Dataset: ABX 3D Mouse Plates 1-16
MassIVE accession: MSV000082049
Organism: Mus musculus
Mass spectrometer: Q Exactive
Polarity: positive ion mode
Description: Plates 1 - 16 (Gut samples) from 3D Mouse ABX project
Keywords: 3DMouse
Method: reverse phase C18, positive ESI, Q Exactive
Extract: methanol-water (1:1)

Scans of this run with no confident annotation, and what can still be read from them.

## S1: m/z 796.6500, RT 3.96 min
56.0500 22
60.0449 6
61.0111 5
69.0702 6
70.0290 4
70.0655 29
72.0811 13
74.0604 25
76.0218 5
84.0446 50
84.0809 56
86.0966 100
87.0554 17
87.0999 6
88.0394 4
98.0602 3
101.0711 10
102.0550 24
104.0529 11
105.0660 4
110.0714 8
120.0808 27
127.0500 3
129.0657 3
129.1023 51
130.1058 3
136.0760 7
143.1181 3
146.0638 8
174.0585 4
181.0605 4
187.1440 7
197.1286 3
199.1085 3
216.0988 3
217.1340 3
By mass alone: 129.1023 C6H13N2O+, 86.0966 C5H12N+, 84.0809 C5H10N+, 84.0446 C4H6NO+, 70.0655 C4H8N+. Formula: undetermined. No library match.

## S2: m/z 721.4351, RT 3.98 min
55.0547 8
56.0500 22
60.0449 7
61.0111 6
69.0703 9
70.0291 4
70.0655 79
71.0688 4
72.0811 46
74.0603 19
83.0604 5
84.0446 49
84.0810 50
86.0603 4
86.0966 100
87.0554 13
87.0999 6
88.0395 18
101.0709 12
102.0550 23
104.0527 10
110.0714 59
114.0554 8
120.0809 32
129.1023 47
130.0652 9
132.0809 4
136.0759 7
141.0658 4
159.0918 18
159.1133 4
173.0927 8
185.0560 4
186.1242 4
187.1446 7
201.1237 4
By mass alone: 110.0714 C5H8N3+, 86.0966 C5H12N+, 84.0810 C5H10N+, 84.0446 C4H6NO+, 70.0655 C4H8N+. Formula candidates: C32H61N6O12+ 0.09. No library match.

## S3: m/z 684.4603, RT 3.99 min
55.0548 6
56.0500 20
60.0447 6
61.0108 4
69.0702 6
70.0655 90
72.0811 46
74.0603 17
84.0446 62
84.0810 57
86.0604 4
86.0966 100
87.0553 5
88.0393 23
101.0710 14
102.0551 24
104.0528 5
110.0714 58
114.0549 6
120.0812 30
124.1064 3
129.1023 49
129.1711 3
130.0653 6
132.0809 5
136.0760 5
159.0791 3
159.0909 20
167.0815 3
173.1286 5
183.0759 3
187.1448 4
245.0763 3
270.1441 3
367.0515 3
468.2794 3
By mass alone: 110.0714 C5H8N3+, 86.0966 C5H12N+, 84.0810 C5H10N+, 84.0446 C4H6NO+, 70.0655 C4H8N+. Formula: undetermined. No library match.

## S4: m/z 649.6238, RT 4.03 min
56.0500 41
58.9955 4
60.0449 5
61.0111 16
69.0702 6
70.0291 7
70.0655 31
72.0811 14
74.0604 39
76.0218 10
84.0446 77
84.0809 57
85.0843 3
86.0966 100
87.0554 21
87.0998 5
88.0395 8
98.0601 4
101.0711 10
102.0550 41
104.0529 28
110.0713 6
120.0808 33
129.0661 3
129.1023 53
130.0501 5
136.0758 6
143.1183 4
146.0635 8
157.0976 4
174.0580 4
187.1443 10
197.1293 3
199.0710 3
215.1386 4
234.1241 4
Formula candidates: C41H81N2O3+ 0.52. Top candidate: [M+H]+ of C41H80N2O3. Assuming C41H81N2O3+: assigned ions: 129.1023 C6H13N2O+, 86.0966 C5H12N+, 84.0809 C5H10N+, 84.0446 C4H6NO+. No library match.

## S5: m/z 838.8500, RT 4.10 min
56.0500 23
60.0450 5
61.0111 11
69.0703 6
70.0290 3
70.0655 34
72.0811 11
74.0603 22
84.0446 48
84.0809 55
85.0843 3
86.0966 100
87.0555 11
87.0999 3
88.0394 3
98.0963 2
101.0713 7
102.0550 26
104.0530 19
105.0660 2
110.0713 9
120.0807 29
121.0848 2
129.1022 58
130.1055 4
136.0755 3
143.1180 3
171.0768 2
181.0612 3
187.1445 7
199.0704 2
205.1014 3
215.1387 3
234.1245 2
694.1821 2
By mass alone: 129.1022 C6H13N2O+, 86.0966 C5H12N+, 84.0809 C5H10N+, 84.0446 C4H6NO+, 70.0655 C4H8N+. Formula: undetermined. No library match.

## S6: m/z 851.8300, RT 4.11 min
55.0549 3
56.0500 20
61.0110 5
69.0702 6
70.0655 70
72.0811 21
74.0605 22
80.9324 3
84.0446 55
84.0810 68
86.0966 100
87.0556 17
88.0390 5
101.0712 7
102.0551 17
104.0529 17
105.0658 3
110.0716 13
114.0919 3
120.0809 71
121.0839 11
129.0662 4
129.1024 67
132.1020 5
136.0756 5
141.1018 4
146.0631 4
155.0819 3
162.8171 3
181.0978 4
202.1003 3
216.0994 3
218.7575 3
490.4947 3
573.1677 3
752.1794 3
By mass alone: 129.1024 C6H13N2O+, 120.0809 C8H10N+, 86.0966 C5H12N+, 84.0810 C5H10N+, 70.0655 C4H8N+. Formula: undetermined. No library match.

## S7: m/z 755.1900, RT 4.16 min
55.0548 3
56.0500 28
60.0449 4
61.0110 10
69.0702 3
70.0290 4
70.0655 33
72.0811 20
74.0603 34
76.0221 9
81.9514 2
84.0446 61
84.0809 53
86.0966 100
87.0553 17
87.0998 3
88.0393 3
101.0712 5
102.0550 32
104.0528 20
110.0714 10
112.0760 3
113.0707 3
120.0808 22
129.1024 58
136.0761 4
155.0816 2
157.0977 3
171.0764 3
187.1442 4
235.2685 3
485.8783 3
By mass alone: 129.1024 C6H13N2O+, 86.0966 C5H12N+, 84.0809 C5H10N+, 84.0446 C4H6NO+, 74.0603 C3H8NO+. Formula: undetermined. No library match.

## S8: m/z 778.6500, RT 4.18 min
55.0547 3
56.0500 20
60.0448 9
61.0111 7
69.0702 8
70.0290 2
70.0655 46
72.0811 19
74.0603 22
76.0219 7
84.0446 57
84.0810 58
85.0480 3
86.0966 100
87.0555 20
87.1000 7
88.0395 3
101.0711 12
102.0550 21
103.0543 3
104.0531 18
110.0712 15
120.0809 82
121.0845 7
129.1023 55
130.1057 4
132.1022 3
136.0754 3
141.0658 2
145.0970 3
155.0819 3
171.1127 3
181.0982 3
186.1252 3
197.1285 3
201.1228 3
By mass alone: 129.1023 C6H13N2O+, 120.0809 C8H10N+, 86.0966 C5H12N+, 84.0810 C5H10N+, 84.0446 C4H6NO+. Formula: undetermined. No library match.

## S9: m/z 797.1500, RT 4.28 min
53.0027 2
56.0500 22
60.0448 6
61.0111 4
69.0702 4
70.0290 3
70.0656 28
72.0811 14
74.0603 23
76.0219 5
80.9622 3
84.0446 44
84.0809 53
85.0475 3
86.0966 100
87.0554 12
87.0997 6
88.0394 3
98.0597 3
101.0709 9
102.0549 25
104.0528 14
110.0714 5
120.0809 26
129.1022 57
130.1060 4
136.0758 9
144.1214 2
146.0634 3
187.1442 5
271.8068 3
By mass alone: 129.1022 C6H13N2O+, 86.0966 C5H12N+, 84.0809 C5H10N+, 84.0446 C4H6NO+, 70.0656 C4H8N+. Formula: undetermined. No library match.

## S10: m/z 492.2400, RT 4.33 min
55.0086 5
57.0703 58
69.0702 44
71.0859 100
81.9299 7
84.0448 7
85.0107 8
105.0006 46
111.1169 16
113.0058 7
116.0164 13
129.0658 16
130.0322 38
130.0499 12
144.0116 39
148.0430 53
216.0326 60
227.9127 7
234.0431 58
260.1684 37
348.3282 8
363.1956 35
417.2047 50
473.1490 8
By mass alone: 129.0658 C5H9N2O2+, 111.1169 C8H15+, 71.0859 C5H11+, 69.0702 C5H9+, 57.0703 C4H9+. Formula: undetermined. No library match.

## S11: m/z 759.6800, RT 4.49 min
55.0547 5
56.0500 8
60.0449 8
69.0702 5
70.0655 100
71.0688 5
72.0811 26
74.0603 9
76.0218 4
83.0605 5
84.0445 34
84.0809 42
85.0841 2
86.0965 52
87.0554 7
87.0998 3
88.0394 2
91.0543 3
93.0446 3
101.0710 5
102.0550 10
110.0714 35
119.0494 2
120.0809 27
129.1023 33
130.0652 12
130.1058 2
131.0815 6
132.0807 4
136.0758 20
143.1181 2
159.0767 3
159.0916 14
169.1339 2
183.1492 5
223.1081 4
By mass alone: 110.0714 C5H8N3+, 86.0965 C5H12N+, 84.0809 C5H10N+, 84.0445 C4H6NO+, 70.0655 C4H8N+. Formula candidates: C44H91N2O7+ 0.09. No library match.

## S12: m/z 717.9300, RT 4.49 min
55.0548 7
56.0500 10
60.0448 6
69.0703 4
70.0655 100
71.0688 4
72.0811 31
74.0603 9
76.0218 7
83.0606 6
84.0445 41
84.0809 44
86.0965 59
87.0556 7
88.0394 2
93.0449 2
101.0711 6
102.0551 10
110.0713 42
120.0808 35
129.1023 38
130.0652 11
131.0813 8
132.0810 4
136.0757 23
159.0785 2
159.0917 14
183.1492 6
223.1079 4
By mass alone: 110.0713 C5H8N3+, 86.0965 C5H12N+, 84.0809 C5H10N+, 84.0445 C4H6NO+, 70.0655 C4H8N+. Formula: undetermined. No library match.

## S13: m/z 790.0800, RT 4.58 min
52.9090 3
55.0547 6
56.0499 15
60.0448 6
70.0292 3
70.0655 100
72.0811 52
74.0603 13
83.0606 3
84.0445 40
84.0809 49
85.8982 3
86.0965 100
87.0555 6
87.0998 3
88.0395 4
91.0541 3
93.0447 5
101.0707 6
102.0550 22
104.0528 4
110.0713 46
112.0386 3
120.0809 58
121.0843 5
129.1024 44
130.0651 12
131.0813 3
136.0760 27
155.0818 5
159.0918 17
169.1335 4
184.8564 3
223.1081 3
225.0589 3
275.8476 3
By mass alone: 120.0809 C8H10N+, 86.0965 C5H12N+, 84.0809 C5H10N+, 72.0811 C4H10N+, 70.0655 C4H8N+. Formula: undetermined. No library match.

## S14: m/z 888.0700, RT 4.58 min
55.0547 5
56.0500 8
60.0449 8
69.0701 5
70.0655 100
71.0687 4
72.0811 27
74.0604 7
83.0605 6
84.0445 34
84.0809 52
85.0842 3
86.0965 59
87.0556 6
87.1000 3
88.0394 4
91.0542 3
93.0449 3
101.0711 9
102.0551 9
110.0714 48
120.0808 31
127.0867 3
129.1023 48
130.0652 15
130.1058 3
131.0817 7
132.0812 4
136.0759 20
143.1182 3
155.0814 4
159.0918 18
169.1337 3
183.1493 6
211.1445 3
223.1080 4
By mass alone: 129.1023 C6H13N2O+, 110.0714 C5H8N3+, 86.0965 C5H12N+, 84.0809 C5H10N+, 70.0655 C4H8N+. Formula: undetermined. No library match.

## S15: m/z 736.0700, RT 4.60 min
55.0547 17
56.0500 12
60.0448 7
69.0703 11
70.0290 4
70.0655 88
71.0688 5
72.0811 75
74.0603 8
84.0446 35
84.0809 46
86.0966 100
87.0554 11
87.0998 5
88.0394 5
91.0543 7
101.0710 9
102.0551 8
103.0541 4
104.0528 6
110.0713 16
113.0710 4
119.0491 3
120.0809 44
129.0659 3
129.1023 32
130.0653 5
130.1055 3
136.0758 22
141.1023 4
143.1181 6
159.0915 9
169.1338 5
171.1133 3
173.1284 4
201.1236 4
By mass alone: 120.0809 C8H10N+, 86.0966 C5H12N+, 84.0809 C5H10N+, 72.0811 C4H10N+, 70.0655 C4H8N+. Formula: undetermined. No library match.

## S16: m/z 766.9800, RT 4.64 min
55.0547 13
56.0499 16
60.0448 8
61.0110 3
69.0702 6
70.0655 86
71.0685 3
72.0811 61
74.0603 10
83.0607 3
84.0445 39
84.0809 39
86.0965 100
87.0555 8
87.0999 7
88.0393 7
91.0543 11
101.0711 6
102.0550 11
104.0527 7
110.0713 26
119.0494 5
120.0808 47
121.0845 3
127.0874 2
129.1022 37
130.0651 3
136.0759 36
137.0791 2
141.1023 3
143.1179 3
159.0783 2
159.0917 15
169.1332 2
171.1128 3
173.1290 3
By mass alone: 120.0808 C8H10N+, 86.0965 C5H12N+, 84.0809 C5H10N+, 72.0811 C4H10N+, 70.0655 C4H8N+. Formula: undetermined. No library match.
